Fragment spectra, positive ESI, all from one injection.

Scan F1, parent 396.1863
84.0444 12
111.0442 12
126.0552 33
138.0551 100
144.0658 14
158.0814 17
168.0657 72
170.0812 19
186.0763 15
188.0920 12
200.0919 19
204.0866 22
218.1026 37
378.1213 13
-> [M+H]+ of C16H29NO10; a weak lead is COC1OC(C)C(OC2OC(CO)C(O)C(OC)C2NC(C)=O)C(O)C1O or something close to it. Class: Organooxygen compounds. Estimated probability 0.50. Eluted at 417 s.

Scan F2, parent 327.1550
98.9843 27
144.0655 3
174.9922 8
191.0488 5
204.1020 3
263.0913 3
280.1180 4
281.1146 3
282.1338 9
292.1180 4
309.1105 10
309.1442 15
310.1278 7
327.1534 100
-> The ion is C15H23N2O6+. Another ion of the same compound would help confirm this. Eluted at 418 s.

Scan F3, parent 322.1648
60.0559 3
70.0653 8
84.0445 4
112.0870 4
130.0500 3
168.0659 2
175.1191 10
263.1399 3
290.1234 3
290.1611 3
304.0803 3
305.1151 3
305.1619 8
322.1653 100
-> Best ion formula, uncertain: C17H24NO5+. Estimated probability 0.56. Eluted at 417 s.

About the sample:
Listed for the study as a whole: Synechococcus, environmental samples
Instrument: Q Exactive HF
Preparation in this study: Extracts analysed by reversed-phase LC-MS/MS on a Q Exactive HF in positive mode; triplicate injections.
This injection: material: marine dissolved organic matter; method: positive mode LC-MS/MS, Q Exactive HF
Study: DOM Interlab-LCMS 2021 - Lab24
